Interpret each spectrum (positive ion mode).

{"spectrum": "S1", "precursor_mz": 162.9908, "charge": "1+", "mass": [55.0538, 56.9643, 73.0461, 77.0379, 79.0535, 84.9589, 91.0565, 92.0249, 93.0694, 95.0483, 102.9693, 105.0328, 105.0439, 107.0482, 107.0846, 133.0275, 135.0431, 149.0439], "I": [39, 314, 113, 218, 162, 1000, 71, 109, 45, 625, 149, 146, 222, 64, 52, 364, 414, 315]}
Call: Reads as calcium adduct ion (CaC3H7O5+). Estimated probability 0.51. Retention time: 306 s.

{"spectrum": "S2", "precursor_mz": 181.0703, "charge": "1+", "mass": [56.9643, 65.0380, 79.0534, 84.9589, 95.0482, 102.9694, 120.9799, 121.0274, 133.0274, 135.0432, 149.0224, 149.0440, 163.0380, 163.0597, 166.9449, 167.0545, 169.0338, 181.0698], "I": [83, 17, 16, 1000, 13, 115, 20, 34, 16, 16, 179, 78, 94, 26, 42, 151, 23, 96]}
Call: Tentative composition C7H9N4O2+. This scan alone may not settle the call. Much of the strong signal is not assigned to this ion. Retention time: 302 s.

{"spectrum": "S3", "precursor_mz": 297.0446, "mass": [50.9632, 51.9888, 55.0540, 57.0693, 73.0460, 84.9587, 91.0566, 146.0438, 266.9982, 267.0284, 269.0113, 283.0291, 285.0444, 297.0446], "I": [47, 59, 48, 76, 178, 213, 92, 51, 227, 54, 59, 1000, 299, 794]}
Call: Tentative formulas, best first: C13H14ClN2O2S+ 0.70; C10H17O6S2+ 0.23. The first would be C13H13ClN2O2S as [M+H]+. Assuming C13H14ClN2O2S+: fragments: 283.0291 C12H12ClN2O2S+, 269.0113 C11H10ClN2O2S+, 266.9982 C11H8ClN2O2S+, 57.0693 C4H9+, 55.0540 C4H7+, 50.9632 ClO+. Retention time: 307 s.

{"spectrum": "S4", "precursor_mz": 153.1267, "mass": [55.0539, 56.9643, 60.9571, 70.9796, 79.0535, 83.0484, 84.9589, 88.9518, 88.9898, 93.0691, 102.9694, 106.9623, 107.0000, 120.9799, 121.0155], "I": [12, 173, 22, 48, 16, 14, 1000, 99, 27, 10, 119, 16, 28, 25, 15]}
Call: Ion C10H17O+, likely [M+H]+ of C10H16O; structure open. Much of the strong signal is not assigned to this ion. Retention time: 304 s.

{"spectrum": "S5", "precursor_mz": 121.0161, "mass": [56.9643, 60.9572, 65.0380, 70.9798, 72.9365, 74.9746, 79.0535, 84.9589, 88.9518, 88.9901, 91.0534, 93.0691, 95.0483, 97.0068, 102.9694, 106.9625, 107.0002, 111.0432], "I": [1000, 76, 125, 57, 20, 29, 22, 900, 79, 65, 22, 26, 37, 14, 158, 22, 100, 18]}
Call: Reads as calcium adduct ion (CaC2H9O3+). Estimated probability 0.84. Retention time: 300 s.

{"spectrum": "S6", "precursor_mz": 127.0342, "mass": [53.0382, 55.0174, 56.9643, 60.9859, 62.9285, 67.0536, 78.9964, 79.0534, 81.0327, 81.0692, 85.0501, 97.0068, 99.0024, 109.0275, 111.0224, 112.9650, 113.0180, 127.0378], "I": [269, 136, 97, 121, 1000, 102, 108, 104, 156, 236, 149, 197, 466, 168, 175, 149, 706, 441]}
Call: Precursor loses C2H4 to 99.0024. Retention time: 299 s.

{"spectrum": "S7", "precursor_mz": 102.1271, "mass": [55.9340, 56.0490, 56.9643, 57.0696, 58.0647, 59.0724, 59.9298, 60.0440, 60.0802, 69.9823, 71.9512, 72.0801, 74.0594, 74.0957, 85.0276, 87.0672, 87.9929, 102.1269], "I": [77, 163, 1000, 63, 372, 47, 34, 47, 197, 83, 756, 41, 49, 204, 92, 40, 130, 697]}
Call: Tentative composition C6H16N+. Retention time: 301 s.

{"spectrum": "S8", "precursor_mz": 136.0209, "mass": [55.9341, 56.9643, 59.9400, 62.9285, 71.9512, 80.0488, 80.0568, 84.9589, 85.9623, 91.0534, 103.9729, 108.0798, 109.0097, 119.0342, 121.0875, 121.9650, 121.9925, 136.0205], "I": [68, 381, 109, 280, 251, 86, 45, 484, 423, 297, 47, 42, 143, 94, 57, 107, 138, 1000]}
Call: Tentative composition C7H6NS+. The call may need more than this one scan. Much of the strong signal is not assigned to this ion. Retention time: 304 s.

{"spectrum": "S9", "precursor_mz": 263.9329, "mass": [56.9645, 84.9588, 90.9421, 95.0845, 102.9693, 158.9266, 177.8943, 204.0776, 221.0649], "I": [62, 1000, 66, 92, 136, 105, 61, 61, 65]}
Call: Likely inorganic or metal-containing ion. Estimated probability 0.80. Retention time: 300 s.

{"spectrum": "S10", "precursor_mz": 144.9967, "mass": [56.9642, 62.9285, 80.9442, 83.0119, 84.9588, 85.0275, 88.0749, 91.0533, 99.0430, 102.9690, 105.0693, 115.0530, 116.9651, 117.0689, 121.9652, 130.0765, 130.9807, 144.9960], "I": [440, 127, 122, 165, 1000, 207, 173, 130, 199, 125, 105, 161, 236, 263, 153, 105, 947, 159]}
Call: Precursor loses C2H4 to 116.9651. Retention time: 307 s.

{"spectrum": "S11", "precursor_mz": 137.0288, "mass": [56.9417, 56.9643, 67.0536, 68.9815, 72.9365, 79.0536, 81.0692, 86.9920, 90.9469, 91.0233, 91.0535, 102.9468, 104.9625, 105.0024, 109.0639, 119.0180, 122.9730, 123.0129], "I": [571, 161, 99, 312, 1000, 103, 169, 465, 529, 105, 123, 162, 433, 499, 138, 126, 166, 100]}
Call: Precursor loses H2O to 119.0180, CH4O to 105.0024, CH2O2 to 91.0233. Small ions: 91.0535 C7H7+. Retention time: 302 s.

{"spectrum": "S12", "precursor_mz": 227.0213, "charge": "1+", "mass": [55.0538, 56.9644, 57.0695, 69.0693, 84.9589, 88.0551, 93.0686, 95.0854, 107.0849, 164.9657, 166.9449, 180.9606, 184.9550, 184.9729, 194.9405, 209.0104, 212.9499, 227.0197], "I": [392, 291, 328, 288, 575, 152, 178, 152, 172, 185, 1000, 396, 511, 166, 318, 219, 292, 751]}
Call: Precursor loses H2O to 209.0104, C3H6 to 184.9729. Small ions: 69.0693 C5H9+, 57.0695 C4H9+, 55.0538 C4H7+. Retention time: 302 s.

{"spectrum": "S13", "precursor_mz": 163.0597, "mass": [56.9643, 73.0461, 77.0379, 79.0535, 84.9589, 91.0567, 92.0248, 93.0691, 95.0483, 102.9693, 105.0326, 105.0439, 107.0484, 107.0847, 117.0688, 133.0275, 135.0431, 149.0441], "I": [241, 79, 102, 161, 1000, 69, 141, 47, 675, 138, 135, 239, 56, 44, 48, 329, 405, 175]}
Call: Tentative composition C6H11O5+. Much of the strong signal is not assigned to this ion. Retention time: 300 s.

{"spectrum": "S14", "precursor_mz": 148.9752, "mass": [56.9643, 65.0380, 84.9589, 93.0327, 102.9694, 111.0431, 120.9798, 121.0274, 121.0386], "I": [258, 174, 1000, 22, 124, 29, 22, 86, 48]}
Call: Likely inorganic or metal-containing ion. Estimated probability 0.80. Retention time: 303 s.

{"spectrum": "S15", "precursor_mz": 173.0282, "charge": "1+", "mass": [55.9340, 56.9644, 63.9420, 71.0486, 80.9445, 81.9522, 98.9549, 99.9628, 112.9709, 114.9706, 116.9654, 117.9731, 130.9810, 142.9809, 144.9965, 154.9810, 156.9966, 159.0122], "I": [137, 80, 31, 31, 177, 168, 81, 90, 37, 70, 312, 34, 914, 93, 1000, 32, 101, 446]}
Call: Likely inorganic or metal-containing ion. Estimated probability 0.80. Retention time: 306 s.

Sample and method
Instrument: Orbitrap Fusion Lumos
Sample: run type: blank; method: C18 HSS T3, positive mode
Dataset: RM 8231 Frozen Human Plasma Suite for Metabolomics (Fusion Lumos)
